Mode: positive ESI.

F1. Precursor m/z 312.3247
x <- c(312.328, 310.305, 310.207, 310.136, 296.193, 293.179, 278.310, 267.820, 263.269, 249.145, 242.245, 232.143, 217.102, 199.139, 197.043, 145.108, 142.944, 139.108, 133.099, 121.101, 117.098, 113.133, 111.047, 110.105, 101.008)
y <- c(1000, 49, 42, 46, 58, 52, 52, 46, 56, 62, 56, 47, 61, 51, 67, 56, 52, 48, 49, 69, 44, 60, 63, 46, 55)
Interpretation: Tentative composition C20H42NO+. This scan alone may not settle the call. RT 548 s.

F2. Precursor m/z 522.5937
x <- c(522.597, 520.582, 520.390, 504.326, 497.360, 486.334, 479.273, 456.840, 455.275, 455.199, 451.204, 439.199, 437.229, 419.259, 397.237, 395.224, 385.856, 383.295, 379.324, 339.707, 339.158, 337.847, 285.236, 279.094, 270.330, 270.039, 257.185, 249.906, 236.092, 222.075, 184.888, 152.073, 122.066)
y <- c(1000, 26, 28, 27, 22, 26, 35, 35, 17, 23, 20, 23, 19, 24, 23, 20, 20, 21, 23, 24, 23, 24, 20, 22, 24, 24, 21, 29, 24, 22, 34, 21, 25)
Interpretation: Tentative composition C36H76N+. This scan alone may not settle the call. RT 555 s.

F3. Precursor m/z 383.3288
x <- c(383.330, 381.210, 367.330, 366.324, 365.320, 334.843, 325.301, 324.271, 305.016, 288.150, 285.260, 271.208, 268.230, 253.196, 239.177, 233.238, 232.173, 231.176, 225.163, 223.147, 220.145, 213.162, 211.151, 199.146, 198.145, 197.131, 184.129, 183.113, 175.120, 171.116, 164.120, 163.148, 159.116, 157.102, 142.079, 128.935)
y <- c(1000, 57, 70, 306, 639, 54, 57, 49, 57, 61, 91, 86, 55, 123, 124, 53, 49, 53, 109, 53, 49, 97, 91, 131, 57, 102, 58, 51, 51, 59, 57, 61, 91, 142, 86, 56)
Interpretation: Tentative composition C27H43O+. Class: Steroids and steroid derivatives. RT 561 s.
Peak formulas, by exact mass: m/z 157.102 C12H13+ | m/z 159.116 C12H15+ | m/z 163.148 C12H19+ | m/z 171.116 C13H15+ | m/z 197.131 C15H17+ | m/z 199.146 C15H19+ | m/z 213.162 C16H21+ | m/z 225.163 C17H21+ | m/z 231.176 C16H23O+ | m/z 239.177 C18H23+ | m/z 253.196 C19H25+ | m/z 271.208 C19H27O+ | m/z 285.260 C21H33+ loss of C6H10O | m/z 365.320 C27H41+ loss of H2O | m/z 383.330 C27H43O+ precursor
Structure candidates for C27H42O [M+H]+, most likely first: 7-dehydrodesmosterol, CC(C)=CCCC(C)C1CCC2C3=CC=C4CC(O)CCC4(C)C3CCC21C 0.24 | CC(C)CCCC(C)C1CCC2C3=CC=C4CC(O)C=CC4(C)C3CCC21C 0.15 | CC(C)CCCC(C)C1CCC2C3=CC=C4CC(O)CCC4(C)C3=CCC21C 0.05 | something else 0.56

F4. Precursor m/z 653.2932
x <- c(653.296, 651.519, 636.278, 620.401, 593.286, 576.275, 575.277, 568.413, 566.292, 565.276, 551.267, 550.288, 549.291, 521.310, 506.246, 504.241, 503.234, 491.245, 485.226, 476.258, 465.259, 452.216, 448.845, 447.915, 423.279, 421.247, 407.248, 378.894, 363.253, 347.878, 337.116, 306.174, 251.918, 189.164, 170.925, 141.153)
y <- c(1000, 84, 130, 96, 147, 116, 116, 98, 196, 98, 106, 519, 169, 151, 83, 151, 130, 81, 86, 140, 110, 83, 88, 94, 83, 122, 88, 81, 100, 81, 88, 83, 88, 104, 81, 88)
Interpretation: Tentative composition C37H41N4O7+. This scan alone may not settle the call. RT 568 s.
Peak formulas, by exact mass: m/z 189.164 C14H21+ | m/z 452.216 C25H30N3O5+ | m/z 491.245 C31H31N4O2+ | m/z 506.246 C32H32N3O3+ | m/z 551.267 C33H35N4O4+ | m/z 575.277 C33H39N2O7+ loss of C4H2N2 | m/z 653.296 C37H41N4O7+ precursor

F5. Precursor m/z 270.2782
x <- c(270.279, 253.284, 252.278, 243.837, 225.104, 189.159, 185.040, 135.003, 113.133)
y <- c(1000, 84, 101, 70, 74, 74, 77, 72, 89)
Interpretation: Tentative composition C17H36NO+. This scan alone may not settle the call. RT 575 s.

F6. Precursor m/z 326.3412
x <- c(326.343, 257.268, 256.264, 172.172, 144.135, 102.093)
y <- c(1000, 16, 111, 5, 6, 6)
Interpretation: Ion C21H44NO+, likely [M+H]+ of C21H43NO; structure open. Class: Fatty Acyls. RT 576 s.
Peak formulas, by exact mass: m/z 102.093 C5H12NO+ | m/z 256.264 C16H34NO+ loss of C5H10 | m/z 326.343 C21H44NO+ precursor
Structure candidates for C21H43NO [M+H]+, most likely first: amylamine-C16:0, CCCCCCCCCCCCCCCC(=O)NCCCCC 0.16 | N-(3-methylbutyl)hexadecanamide, CCCCCCCCCCCCCCCC(=O)NCCC(C)C 0.10 | CCCCCCCCCCCCCCCC(=O)NCC(C)CC (in silico) 0.06 | something else 0.68

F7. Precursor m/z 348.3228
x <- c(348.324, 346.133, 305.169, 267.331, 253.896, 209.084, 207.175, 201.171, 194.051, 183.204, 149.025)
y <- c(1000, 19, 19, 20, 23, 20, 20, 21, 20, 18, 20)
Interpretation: Composition C21H43NNaO+; not identified further. This ion alone may not settle the call. RT 576 s.

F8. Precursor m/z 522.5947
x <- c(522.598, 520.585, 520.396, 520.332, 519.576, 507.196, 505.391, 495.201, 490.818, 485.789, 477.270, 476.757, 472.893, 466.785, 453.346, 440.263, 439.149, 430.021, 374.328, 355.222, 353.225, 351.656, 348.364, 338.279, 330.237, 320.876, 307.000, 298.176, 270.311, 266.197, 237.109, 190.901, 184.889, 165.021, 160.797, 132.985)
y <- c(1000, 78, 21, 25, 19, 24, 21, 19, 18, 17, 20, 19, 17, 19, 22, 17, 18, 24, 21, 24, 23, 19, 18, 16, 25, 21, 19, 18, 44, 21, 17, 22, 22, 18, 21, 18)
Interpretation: Tentative composition C36H76N+. This scan alone may not settle the call. RT 585 s.

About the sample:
Organism: Cyanobacteria
Mass spectrometer: maXis
Preparation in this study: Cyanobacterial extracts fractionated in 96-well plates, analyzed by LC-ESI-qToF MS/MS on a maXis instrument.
Method: LC-ESI-qToF MS/MS, maXis
Title: Cyanobacteria
Accession: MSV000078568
